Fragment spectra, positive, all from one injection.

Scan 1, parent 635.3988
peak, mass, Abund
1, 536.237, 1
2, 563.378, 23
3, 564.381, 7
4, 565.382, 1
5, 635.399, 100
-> Likely formula C30H60O12 ([M+Na]+, ion C30H60NaO12+). Another ion of the same compound would help confirm this. Estimated probability 0.76. Retention time: 5.8 min.

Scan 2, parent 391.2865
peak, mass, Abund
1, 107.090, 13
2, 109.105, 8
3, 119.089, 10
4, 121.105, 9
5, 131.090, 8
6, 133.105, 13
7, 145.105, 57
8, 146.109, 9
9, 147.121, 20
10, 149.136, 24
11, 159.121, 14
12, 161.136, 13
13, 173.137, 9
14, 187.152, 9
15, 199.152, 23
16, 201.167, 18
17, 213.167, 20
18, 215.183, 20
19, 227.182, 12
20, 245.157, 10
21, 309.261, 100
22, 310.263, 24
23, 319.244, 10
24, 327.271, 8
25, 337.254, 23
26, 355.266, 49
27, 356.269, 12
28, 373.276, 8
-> Ion formula C24H39O4+; adduct and structure open. A better scan would help confirm this. Some main peaks are unassigned, so the spectrum may be mixed. Retention time: 5.8 min.

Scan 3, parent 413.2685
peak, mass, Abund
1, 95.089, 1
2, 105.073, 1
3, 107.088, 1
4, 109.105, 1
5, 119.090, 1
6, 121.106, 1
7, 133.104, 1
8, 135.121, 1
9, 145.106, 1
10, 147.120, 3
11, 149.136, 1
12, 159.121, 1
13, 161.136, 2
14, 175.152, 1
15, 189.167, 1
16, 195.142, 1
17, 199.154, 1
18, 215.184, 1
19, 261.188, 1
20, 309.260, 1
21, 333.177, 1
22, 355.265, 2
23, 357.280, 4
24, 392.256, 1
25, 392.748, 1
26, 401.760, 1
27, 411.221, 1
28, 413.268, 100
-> Likely formula C24H38O4 ([M+Na]+, ion C24H38NaO4+). Retention time: 5.8 min.

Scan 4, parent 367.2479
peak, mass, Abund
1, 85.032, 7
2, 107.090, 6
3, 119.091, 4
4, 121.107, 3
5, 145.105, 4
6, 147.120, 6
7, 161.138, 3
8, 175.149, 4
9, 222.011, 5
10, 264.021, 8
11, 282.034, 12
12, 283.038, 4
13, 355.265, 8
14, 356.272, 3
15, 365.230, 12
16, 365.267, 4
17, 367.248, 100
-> Best ion formula, uncertain: C21H35O5+. A better scan would help confirm this. Retention time: 6.0 min.

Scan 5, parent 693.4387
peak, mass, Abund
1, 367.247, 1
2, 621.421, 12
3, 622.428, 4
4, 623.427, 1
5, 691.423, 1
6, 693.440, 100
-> [M+Na]+ of C33H66O13; probably CCCCCCCCCCOCCOCCOCCOCCOCCOCCOCCOCCOCCOCCOCCC(=O)O or a near isomer. Estimated probability 0.71. Retention time: 6.0 min.

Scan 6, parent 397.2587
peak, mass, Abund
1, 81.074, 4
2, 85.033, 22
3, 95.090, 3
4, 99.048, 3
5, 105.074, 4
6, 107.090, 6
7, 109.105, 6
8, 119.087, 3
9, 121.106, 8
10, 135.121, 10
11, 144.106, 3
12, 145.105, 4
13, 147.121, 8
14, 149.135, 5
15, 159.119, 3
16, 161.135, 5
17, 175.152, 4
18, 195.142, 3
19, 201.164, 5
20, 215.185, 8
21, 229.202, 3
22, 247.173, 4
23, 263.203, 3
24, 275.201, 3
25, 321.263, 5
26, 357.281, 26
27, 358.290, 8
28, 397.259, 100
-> Best ion formula, uncertain: C22H37O6+. The call may need more than this one scan. Retention time: 6.2 min.

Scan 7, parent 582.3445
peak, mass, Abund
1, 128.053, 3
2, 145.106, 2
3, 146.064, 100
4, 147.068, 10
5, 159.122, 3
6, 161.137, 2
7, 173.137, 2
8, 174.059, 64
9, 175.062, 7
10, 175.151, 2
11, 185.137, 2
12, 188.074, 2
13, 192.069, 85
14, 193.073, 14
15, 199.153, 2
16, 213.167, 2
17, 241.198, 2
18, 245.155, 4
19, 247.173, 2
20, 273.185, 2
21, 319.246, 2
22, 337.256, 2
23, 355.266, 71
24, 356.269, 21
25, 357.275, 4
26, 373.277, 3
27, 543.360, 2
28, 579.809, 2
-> Ion formula C34H48NO7+; adduct and structure open. A better scan would help confirm this. Some main peaks are unassigned, so the spectrum may be mixed. Retention time: 6.3 min.

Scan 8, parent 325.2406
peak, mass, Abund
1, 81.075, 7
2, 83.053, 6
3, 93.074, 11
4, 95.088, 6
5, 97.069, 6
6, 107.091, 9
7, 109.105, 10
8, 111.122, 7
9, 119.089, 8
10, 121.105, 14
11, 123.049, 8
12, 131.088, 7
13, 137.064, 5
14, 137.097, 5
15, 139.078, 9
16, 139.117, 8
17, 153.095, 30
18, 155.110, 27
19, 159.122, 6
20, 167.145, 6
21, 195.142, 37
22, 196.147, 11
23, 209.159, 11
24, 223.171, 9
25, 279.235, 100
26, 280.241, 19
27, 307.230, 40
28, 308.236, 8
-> Best ion formula, uncertain: C19H33O4+. Retention time: 6.3 min.

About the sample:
Organism: Mus musculus
Acquired on: impact
Preparation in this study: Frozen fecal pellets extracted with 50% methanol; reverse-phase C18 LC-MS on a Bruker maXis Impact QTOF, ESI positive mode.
Health: Chagas disease (infected)
Material: feces
Time: day 17 post-infection
Infection phase: post
Latitude and longitude as deposited: 32.84 N, 117.26 W
Method: LC-MS C18 positive ESI, maXis Impact
Extract: 50% methanol
Treatment: Trypanosoma cruzi infection (CL+Luc)
Tags: Chagas, fecal, Trypanosoma cruzi
Accession: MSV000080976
